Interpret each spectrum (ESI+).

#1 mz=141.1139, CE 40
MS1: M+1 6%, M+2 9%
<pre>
m/z 141.1141 relInt 100.0 assignment C6H13N4+ (precursor)
m/z 112.0874 relInt 95.7 assignment C5H10N3+ loss of CH3N
m/z 98.0713 relInt 26.8 assignment C4H8N3+ loss of C2H5N
m/z 85.0762 relInt 43.5 assignment C4H9N2+ loss of C2H4N2
m/z 79.9735 relInt 12.8
m/z 71.0607 relInt 18.7 assignment C3H7N2+ loss of C3H6N2
m/z 69.9007 relInt 11.8
</pre>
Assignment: [M+H]+ of C6H12N4; probably Methenamine, C1N2CN3CN1CN(C2)C3 or a near isomer. It comes off at 394 s.
Candidates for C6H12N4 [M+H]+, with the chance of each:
Methenamine, C1N2CN3CN1CN(C2)C3, p=44%
not listed, p=56%

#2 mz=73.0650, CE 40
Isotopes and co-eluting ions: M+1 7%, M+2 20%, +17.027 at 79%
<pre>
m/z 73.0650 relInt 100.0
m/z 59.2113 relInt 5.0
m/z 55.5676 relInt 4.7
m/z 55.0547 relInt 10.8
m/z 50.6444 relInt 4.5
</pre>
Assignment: Ion formula C4H9O+; adduct and structure open. This ion alone may not settle the call. It comes off at 397 s.

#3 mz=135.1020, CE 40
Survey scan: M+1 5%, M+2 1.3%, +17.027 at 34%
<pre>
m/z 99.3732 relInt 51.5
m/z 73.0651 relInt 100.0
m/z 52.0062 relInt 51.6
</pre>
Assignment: Ion formula C6H15O3+; adduct and structure open. A better scan would help confirm this. Some main peaks are unassigned, so the spectrum may be mixed. It comes off at 398 s.

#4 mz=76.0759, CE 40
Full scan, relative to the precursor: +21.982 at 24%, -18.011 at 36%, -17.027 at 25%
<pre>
m/z 76.0759 relInt 66.2 assignment C3H10NO+ (precursor)
m/z 59.0733 relInt 100.0
m/z 58.0655 relInt 96.2 assignment C3H8N+ loss of H2O
</pre>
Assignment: [M+H]+ of C3H9NO: Trimethylamine N-oxide, C[N+](C)(C)[O-]. It comes off at 397 s.
Candidates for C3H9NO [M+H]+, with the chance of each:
Trimethylamine N-oxide, C[N+](C)(C)[O-], p=90%
not listed, p=10%

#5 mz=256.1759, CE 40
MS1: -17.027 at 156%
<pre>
m/z 239.1488 relInt 100.0 assignment C10H23O6+ loss of NH3
m/z 212.0955 relInt 84.1
m/z 193.1351 relInt 34.4
m/z 183.1019 relInt 16.8
m/z 177.1129 relInt 11.2 assignment C8H17O4+ loss of C2H9NO2
m/z 133.0866 relInt 43.8 assignment C6H13O3+
m/z 89.0600 relInt 94.6 assignment C4H9O2+
</pre>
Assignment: [M+NH4]+ of C10H22O6; probably pentaethylene glycol, OCCOCCOCCOCCOCCO or a near isomer. Likely class: Organooxygen compounds. It comes off at 401 s.
Candidates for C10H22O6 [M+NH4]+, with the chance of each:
pentaethylene glycol, OCCOCCOCCOCCOCCO, p=43%
not listed, p=57%

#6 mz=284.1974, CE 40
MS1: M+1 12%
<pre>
m/z 267.1342 relInt 14.0
m/z 239.1396 relInt 100.0 assignment C12H19N2O3+ loss of C2H7N
m/z 221.1288 relInt 13.7 assignment C12H17N2O2+ loss of C2H9NO
m/z 193.1338 relInt 28.8 assignment C11H17N2O+ loss of C3H9NO2
m/z 157.9934 relInt 9.2
m/z 91.0548 relInt 9.2 assignment C7H7+
m/z 89.0594 relInt 11.3
m/z 60.0813 relInt 10.7 assignment C3H10N+
</pre>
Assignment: Best ion formula, uncertain: C14H26N3O3+. It comes off at 395 s.

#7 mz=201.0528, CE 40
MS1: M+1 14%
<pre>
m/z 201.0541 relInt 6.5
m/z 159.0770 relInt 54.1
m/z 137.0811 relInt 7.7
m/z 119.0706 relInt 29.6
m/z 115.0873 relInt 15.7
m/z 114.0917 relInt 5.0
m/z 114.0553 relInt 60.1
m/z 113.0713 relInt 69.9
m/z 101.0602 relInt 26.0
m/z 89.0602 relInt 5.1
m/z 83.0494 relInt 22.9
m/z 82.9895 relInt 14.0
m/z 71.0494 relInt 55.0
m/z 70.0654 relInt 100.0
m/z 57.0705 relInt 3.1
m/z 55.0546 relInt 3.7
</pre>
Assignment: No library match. Formula: undetermined. By mass alone: 137.0811 C5H13O4+, 119.0706 C5H11O3+, 114.0553 C5H8NO2+, 113.0713 C5H9N2O+, 101.0602 C5H9O2+, 89.0602 C4H9O2+, 83.0494 C5H7O+, 71.0494 C4H7O+, 70.0654 C4H8N+. Possible markers: 70.0654 (proline immonium). It comes off at 394 s.

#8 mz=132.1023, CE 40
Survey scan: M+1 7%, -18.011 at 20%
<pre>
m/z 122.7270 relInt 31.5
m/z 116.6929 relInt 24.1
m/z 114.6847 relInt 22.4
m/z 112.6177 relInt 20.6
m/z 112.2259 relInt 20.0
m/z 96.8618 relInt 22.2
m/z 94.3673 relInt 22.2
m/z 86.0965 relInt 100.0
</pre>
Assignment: Ion formula C6H14NO2+; adduct and structure open. A better scan would help confirm this. Some main peaks are unassigned, so the spectrum may be mixed. It comes off at 398 s.

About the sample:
Instrument: Thermo Q Exactive HF-X Orbitrap
Run type: pooled QC
Method: positive ion data-dependent MS/MS
Run details: material: Blood (serum); chromatography: HILIC; SeQuant ZIC- pHILIC (150 x 2.1mm,5um)
Title: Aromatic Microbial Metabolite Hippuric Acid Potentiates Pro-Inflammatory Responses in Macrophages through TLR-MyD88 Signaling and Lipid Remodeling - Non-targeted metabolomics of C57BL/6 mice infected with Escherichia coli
